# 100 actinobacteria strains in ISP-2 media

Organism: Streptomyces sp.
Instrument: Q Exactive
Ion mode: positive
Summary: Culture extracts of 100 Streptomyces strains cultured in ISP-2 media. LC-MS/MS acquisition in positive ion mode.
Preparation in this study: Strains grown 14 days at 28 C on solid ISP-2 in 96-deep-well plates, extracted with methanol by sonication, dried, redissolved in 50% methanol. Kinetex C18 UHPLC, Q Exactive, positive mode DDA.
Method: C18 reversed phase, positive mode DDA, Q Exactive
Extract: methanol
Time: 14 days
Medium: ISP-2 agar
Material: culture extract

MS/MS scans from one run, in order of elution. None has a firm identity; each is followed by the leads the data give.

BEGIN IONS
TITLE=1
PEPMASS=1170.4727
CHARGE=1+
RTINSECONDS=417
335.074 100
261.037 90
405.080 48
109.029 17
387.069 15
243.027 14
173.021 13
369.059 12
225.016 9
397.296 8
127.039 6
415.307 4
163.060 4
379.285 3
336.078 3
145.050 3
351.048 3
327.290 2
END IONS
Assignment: By mass alone: 127.039 C6H7O3+, 109.029 C6H5O2+.

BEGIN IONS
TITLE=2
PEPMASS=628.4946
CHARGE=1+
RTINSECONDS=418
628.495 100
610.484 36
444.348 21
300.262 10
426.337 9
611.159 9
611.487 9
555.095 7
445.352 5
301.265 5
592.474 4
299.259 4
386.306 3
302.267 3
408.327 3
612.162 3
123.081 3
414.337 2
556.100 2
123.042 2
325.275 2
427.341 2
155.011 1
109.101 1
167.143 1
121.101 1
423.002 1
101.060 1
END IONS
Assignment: Mass differences fit H2O to 610.484, 2 H2O to 592.474. Ion formula probably C39H66NO5+.

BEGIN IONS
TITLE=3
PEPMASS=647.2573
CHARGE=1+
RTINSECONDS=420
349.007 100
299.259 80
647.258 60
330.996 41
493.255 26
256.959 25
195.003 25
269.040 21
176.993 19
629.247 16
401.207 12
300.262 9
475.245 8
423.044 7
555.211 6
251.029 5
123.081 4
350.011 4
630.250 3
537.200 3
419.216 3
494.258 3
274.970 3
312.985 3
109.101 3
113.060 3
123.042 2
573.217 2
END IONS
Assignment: Mass differences fit H2O to 629.247. C24H50NaO14P2+; most likely C24H50O14P2 as [M+Na]+. No structure assigned.
Candidates for C24H50O14P2 [M+Na]+, with the chance of each: CCC(C)CCCCCCCCCCC(=O)OCC(O)COP(=O)(O)OCC(O)COP(=O)(O)OCC(O)CO (in silico), p=0.07; CCCCCCCCCCCCCCC(=O)OCC(O)COP(=O)(O)OCC(O)COP(=O)(O)OCC(O)CO (in silico), p=0.03; something else, p=0.90

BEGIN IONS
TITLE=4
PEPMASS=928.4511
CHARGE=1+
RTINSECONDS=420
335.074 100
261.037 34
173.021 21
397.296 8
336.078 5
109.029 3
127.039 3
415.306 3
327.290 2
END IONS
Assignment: Ion formula probably C38H75NO22P+.
Candidates for C38H71O22P [M+NH4]+, with the chance of each: LPIM2(17:0/0:0), CCCCCCCCCCCCCCCCC(=O)OCC(O)COP(=O)(O)OC1C(OC2OC(CO)C(O)C(O)C2O)C(O)C(O)C(O)C1OC1OC(CO)C(O)C(O)C1O, p=0.48; something else, p=0.52

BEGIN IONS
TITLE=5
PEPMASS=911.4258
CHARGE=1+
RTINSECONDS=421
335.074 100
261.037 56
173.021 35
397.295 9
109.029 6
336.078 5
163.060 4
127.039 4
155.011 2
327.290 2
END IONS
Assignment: Ion formula probably C38H72O22P+.
Candidates for C38H71O22P [M+H]+, with the chance of each: LPIM2(17:0/0:0), CCCCCCCCCCCCCCCCC(=O)OCC(O)COP(=O)(O)OC1C(OC2OC(CO)C(O)C(O)C2O)C(O)C(O)C(O)C1OC1OC(CO)C(O)C(O)C1O, p=0.44; something else, p=0.56

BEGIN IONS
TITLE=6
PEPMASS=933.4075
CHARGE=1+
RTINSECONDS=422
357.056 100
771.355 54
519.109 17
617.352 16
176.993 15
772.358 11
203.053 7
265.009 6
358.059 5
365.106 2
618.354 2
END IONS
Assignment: Mass differences fit C6H10O5 to 771.355. Ion formula probably C38H71NaO22P+.
Candidates for C38H71O22P [M+Na]+, with the chance of each: LPIM2(17:0/0:0), CCCCCCCCCCCCCCCCC(=O)OCC(O)COP(=O)(O)OC1C(OC2OC(CO)C(O)C(O)C2O)C(O)C(O)C(O)C1OC1OC(CO)C(O)C(O)C1O, p=0.30; something else, p=0.70

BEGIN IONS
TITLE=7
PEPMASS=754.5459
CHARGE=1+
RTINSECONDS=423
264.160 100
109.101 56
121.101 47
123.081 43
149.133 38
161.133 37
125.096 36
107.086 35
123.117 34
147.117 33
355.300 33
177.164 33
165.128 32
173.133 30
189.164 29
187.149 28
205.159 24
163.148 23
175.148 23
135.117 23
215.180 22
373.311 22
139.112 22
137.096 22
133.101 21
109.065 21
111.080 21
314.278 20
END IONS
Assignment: Ion formula probably C42H76NO10+.

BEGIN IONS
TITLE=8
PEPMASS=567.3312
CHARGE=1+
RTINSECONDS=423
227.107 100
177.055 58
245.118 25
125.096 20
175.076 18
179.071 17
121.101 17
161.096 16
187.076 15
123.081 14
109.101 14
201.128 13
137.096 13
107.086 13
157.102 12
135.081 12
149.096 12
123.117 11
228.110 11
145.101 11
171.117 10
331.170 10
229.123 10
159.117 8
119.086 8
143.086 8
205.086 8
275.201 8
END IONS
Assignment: C34H47O7+; most likely C34H46O7 as [M+H]+. No structure assigned.

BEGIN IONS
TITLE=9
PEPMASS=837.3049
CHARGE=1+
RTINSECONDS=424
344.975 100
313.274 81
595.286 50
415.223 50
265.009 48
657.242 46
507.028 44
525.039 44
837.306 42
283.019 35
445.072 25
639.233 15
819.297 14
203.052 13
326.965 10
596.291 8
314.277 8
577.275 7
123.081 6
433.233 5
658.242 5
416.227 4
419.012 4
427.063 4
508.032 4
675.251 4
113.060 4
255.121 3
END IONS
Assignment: Mass differences fit H2O to 819.297, C6H12O6 to 657.242.

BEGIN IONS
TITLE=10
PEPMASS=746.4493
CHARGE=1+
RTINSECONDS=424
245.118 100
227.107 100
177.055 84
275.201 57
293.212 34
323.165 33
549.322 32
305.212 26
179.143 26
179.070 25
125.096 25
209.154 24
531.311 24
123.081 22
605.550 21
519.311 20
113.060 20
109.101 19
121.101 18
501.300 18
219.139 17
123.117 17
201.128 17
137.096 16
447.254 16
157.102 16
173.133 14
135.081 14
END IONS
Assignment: By mass alone: 125.096 C8H13O+, 113.060 C6H9O2+, 109.101 C8H13+.

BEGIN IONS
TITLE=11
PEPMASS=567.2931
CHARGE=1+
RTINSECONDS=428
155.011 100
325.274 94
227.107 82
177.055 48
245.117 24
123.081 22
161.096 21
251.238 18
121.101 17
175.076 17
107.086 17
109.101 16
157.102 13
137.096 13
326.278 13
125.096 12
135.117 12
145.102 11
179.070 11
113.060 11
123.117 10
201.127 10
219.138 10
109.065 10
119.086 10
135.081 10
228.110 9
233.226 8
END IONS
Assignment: Tentatively the lipid LPI 17:1 (C26H49O12P, [M+H-H2O]+).

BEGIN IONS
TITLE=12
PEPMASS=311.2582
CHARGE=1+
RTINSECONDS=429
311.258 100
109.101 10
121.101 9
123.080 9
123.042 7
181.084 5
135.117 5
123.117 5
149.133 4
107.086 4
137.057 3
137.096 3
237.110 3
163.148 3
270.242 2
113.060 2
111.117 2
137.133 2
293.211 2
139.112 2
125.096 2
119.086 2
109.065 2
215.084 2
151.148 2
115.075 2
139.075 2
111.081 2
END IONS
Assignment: Tentatively the lipid MG 16:1 (C19H36O4, [M+H-H2O]+).

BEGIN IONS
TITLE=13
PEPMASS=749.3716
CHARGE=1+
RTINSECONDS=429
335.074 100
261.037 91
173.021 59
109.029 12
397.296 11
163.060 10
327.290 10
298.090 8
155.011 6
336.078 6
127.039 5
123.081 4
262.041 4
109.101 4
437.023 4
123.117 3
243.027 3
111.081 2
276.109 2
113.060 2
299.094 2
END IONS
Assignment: Likely LPIM1(17:0/0:0), CCCCCCCCCCCCCCCCC(=O)OCC(O)COP(=O)(O)OC1C(O)C(O)C(O)C(O)C1OC1OC(CO)C(O)C(O)C1O or a close isomer (C32H61O17P, [M+H]+).
Candidates for C32H61O17P [M+H]+, with the chance of each: LPIM1(17:0/0:0), CCCCCCCCCCCCCCCCC(=O)OCC(O)COP(=O)(O)OC1C(O)C(O)C(O)C(O)C1OC1OC(CO)C(O)C(O)C1O, p=0.72; something else, p=0.28

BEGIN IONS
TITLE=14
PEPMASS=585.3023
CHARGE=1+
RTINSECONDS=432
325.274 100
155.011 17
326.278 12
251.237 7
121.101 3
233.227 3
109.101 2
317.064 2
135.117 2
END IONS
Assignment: Tentatively the lipid LPI 17:1 (C26H49O12P, [M+H]+).

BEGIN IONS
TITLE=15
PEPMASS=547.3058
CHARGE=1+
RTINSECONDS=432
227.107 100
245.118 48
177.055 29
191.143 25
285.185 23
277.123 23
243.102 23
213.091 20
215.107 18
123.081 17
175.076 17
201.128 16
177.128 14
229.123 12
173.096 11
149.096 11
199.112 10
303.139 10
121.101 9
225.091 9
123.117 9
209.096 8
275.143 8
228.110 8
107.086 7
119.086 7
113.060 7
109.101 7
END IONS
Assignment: By mass alone: 149.096 C10H13O+, 123.117 C9H15+, 121.101 C9H13+. Formula candidates: C34H43O6+, score 0.75.

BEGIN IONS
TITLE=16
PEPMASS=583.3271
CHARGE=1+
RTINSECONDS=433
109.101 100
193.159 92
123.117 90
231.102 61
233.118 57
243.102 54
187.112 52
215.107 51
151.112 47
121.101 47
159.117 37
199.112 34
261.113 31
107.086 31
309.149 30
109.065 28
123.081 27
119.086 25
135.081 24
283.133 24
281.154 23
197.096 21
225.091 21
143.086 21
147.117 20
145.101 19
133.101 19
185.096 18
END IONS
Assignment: C34H47O8+; most likely C34H46O8 as [M+H]+. No structure assigned.

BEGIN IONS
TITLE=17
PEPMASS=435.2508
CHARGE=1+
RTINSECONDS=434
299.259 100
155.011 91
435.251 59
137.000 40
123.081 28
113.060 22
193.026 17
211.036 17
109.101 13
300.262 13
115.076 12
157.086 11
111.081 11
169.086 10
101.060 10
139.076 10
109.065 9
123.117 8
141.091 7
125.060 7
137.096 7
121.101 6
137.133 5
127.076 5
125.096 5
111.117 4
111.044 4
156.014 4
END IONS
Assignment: Ion formula probably C21H40O7P+. Another ion of the same compound would help confirm this.

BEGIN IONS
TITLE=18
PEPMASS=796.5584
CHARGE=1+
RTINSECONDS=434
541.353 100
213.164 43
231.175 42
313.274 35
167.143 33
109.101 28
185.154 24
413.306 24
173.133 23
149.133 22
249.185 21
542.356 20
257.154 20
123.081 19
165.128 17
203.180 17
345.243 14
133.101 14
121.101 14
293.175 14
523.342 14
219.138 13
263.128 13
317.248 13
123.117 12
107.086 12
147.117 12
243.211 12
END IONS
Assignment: By mass alone: 173.133 C13H17+, 167.143 C11H19O+, 109.101 C8H13+.

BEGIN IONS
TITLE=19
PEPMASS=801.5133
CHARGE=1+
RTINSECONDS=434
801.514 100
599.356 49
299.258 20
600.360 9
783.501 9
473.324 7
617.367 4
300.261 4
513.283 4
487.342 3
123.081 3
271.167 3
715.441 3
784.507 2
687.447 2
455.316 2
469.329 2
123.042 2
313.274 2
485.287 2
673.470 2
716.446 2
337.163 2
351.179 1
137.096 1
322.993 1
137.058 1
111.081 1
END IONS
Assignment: Mass differences fit H2O to 783.501. Ion formula probably C44H74NaO11+.
Candidates for C44H74O11 [M+Na]+, with the chance of each: Oligomycin SC-II, CCC1C=CC=CCC(C)C(O)C(C)(O)C(=O)CC(O)C(C)C(O)C(C)C(O)C(C)C=CC(=O)OC2C(C)C(CC1)OC1(CCC(C)C(CC(C)O)O1)C2C, p=0.20; something else, p=0.80
